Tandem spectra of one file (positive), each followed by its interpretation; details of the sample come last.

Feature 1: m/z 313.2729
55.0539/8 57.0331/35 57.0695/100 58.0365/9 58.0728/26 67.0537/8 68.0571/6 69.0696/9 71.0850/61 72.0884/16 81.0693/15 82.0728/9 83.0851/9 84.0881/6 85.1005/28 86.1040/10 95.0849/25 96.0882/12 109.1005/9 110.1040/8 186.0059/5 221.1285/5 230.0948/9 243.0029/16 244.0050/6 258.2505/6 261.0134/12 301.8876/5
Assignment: Likely the lipid MG 16:0 (C19H38O4, [M+H-H2O]+). It comes off at 2.3 min.
Fragment ions: 109.1005 C8H13+; 95.0849 C7H11+; 85.1005 C6H13+; 83.0851 C6H11+; 81.0693 C6H9+; 71.0850 C5H11+; 69.0696 C5H9+; 67.0537 C5H7+; 57.0695 C4H9+; 57.0331 C3H5O+; 55.0539 C4H7+

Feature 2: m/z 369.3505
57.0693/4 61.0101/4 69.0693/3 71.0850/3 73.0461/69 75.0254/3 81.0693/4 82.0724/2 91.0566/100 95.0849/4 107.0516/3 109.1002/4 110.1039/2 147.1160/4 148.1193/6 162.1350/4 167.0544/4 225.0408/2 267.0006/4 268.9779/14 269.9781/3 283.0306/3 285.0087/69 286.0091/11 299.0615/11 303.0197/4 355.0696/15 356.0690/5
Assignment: Likely siloxane background ion. It comes off at 2.2 min.

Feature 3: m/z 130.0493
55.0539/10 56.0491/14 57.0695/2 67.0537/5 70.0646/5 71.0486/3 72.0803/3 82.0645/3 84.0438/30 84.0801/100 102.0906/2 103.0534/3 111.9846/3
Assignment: Ion C5H8NO3+, likely [M+H]+ of C5H7NO3; structure open. Some main peaks are unassigned, so the spectrum may be mixed. It comes off at 2.2 min.

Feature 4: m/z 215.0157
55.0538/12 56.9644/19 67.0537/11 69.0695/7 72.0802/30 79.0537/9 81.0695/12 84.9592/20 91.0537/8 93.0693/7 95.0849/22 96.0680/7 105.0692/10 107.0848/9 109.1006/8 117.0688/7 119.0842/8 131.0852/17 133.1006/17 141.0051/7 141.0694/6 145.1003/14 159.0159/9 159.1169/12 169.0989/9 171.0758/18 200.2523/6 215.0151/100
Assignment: No confident match or formula. It comes off at 2.3 min.

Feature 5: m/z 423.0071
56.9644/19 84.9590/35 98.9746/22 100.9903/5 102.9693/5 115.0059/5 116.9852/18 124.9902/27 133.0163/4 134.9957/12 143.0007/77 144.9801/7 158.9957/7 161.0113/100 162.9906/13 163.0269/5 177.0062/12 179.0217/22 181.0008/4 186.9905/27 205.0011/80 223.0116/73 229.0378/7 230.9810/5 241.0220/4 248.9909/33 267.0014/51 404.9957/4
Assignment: Likely metal adduct ion. It comes off at 2.3 min.

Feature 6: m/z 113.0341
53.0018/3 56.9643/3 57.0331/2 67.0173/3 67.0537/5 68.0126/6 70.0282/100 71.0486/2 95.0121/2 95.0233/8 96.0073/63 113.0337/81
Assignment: Tentatively Uracil, O=c1cc[nH]c(=O)[nH]1 (C4H4N2O2, [M+H]+). It comes off at 2.2 min.
Fragment ions: 113.0337 C4H5N2O2+ (precursor); 96.0073 C4H2NO2+; 95.0233 C4H3N2O+; 70.0282 C3H4NO+; 68.0126 C3H2NO+
Candidates for C4H4N2O2 [M+H]+, with the chance of each: Uracil, O=c1cc[nH]c(=O)[nH]1: 61%; something else: 39%

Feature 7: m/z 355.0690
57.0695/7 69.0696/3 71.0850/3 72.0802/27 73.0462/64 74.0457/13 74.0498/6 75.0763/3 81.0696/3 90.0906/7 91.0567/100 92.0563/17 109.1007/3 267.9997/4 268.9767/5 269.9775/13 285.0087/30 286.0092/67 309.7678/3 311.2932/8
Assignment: By mass alone: 90.0906 C4H12NO+, 72.0802 C4H10N+, 57.0695 C4H9+. It comes off at 2.2 min.

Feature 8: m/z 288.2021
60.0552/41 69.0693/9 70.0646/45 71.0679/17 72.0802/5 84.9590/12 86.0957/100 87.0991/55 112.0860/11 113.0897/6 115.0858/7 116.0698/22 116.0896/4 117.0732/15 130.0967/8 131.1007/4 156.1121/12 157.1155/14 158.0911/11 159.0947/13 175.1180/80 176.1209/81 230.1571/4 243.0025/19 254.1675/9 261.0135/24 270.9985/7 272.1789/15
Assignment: Tentatively isoleucylarginine, CCC(C)C(N)C(=O)NC(CCCN=C(N)N)C(=O)O or a related isomer (C12H25N5O3, [M+H]+). Likely class: Carboxylic acids and derivatives. It comes off at 2.2 min.
Fragment ions: 175.1180 C6H15N4O2+; 158.0911 C6H12N3O2+; 156.1121 C7H14N3O+; 130.0967 C5H12N3O+; 116.0698 C5H10NO2+; 115.0858 C5H11N2O+; 112.0860 C5H10N3+; 86.0957 C5H12N+; 72.0802 C4H10N+; 70.0646 C4H8N+; 69.0693 C5H9+

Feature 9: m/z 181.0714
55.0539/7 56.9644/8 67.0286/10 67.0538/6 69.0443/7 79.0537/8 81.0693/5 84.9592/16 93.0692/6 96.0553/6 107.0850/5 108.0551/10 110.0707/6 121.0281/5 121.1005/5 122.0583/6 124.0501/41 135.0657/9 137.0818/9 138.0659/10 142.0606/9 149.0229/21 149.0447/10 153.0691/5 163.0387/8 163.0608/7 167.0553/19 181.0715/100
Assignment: Ion C7H9N4O2+, likely [M+H]+ of C7H8N4O2; structure open. Likely class: Imidazopyrimidines. It comes off at 2.3 min.
Fragment ions: 181.0715 C7H9N4O2+ (precursor); 167.0553 C6H7N4O2+; 163.0608 C7H7N4O+; 149.0447 C6H5N4O+; 142.0606 C5H8N3O2+; 138.0659 C6H8N3O+; 137.0818 C6H9N4+; 135.0657 C6H7N4+; 124.0501 C5H6N3O+; 110.0707 C5H8N3+; 108.0551 C5H6N3+; 96.0553 C4H6N3+; 69.0443 C3H5N2+; 67.0538 C5H7+; 67.0286 C3H3N2+; 55.0539 C4H7+
Candidates for C7H8N4O2 [M+H]+, with the chance of each: Paraxanthine, Cn1c(O)nc2ncn(C)c2c1=O: 22%; Theophylline, Cn1c(=O)c2[nH]cnc2n(C)c1=O: 15%; Theobromine, Cn1cnc2c1c(=O)[nH]c(=O)n2C: 5%; something else: 58%

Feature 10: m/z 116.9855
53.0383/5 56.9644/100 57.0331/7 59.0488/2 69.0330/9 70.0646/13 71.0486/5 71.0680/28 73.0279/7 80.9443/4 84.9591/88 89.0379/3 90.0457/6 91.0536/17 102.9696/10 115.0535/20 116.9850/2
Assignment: Likely inorganic or metal-containing ion. It comes off at 2.3 min.

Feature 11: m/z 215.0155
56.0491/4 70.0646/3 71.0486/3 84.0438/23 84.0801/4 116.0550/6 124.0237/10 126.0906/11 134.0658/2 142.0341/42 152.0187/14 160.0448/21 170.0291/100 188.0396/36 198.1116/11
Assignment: Ion formula probably C6H8NaO7+. This spectrum alone may not be enough to confirm it. Some main peaks are unassigned, so the spectrum may be mixed. It comes off at 2.3 min.

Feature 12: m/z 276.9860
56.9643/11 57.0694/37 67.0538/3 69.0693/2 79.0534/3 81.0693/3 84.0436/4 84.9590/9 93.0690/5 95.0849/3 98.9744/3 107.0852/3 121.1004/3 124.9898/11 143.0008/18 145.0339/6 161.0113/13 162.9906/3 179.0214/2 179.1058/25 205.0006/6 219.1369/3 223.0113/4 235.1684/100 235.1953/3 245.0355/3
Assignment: Likely calcium adduct ion: CaC7H9O9+. A better scan would help confirm this. It comes off at 2.3 min.

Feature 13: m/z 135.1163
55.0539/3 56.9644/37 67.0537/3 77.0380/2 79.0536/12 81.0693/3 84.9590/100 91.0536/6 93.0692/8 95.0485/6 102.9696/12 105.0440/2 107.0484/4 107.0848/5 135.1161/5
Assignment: Ion formula probably C10H15+. Another ion of the same compound would help confirm this. Some main peaks are unassigned, so the spectrum may be mixed. It comes off at 2.2 min.

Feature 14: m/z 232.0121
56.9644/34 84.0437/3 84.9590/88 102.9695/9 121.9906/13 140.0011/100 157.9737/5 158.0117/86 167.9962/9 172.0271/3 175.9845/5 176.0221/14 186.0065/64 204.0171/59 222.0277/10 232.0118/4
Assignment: Likely calcium adduct ion: CaC6H10NO6+. It comes off at 2.3 min.

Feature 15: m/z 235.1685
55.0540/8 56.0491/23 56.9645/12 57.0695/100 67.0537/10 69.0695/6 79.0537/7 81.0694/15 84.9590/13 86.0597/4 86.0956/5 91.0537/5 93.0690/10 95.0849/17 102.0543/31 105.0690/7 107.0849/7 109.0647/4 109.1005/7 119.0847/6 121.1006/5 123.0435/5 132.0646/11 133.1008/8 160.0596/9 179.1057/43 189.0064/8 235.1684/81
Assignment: Tentatively 3,5-Ditert-butyl-4-hydroxybenzaldehyde, CC(C)(C)c1cc(C=O)cc(C(C)(C)C)c1O or a related isomer (C15H22O2, [M+H]+). It comes off at 2.2 min.
Fragment ions: 235.1684 C15H23O2+ (precursor); 179.1057 C11H15O2+; 133.1008 C10H13+; 123.0435 C7H7O2+; 121.1006 C9H13+; 119.0847 C9H11+; 109.1005 C8H13+; 109.0647 C7H9O+; 107.0849 C8H11+; 105.0690 C8H9+; 95.0849 C7H11+; 93.0690 C7H9+; 91.0537 C7H7+; 81.0694 C6H9+; 79.0537 C6H7+; 69.0695 C5H9+; 67.0537 C5H7+; 57.0695 C4H9+; 55.0540 C4H7+
Candidates for C15H22O2 [M+H]+, with the chance of each: 3,5-Ditert-butyl-4-hydroxybenzaldehyde, CC(C)(C)c1cc(C=O)cc(C(C)(C)C)c1O: 35%; 3,5-Di-tert-butylsalicylaldehyde, CC(C)(C)c1cc(C=O)c(O)c(C(C)(C)C)c1: 12%; something else: 53%

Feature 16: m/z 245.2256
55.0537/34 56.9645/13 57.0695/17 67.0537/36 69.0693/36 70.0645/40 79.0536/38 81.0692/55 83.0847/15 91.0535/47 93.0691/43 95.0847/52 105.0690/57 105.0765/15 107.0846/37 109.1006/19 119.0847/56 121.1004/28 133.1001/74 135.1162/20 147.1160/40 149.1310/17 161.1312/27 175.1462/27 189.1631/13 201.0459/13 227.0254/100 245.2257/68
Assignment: Mass differences fit C4H8 to 189.1631. By mass alone: 161.1312 C12H17+, 149.1310 C11H17+, 147.1160 C11H15+, 135.1162 C10H15+, 133.1001 C10H13+, 121.1004 C9H13+, 119.0847 C9H11+, 109.1006 C8H13+, 107.0846 C8H11+, 105.0690 C8H9+, 95.0847 C7H11+, 93.0691 C7H9+, 91.0535 C7H7+, 83.0847 C6H11+, 81.0692 C6H9+, 79.0536 C6H7+, 69.0693 C5H9+, 67.0537 C5H7+, 57.0695 C4H9+, 55.0537 C4H7+. It comes off at 2.2 min.

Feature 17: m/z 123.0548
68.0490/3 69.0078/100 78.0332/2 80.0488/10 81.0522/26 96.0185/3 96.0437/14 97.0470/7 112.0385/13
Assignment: [M+H]+ of C6H6N2O, probably Nicotinamide, NC(=O)c1cccnc1. Likely class: Pyridines and derivatives. It comes off at 2.2 min.
Fragment ions: 96.0437 C5H6NO+; 80.0488 C5H6N+; 69.0078 C2HN2O+
Candidates for C6H6N2O [M+H]+, with the chance of each: Nicotinamide, NC(=O)c1cccnc1: 72%; 1-isocyanato-2H-pyridine, O=C=NN1C=CC=CC1: 4%; something else: 24%

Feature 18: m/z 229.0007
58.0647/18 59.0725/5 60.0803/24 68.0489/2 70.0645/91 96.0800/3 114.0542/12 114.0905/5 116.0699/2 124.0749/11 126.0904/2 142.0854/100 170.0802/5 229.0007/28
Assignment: Unknown. It comes off at 2.2 min.

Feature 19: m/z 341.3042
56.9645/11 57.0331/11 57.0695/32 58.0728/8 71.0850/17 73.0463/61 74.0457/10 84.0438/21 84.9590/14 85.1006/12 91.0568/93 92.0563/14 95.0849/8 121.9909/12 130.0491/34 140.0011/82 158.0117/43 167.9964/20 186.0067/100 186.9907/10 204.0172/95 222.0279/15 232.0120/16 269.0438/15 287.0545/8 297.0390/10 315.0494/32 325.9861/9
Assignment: Composition C21H41O3+; not identified further. A better scan would help confirm this. Some main peaks are unassigned, so the spectrum may be mixed. It comes off at 2.3 min.

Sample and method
Source: Homo sapiens
Mass spectrometer: Orbitrap Fusion Lumos
Material: plasma (NIST RM 8231 suite)
Extract: cold ethanol protein precipitation
Method: C18 HSS T3, positive mode
Group: suite 3 material C
Data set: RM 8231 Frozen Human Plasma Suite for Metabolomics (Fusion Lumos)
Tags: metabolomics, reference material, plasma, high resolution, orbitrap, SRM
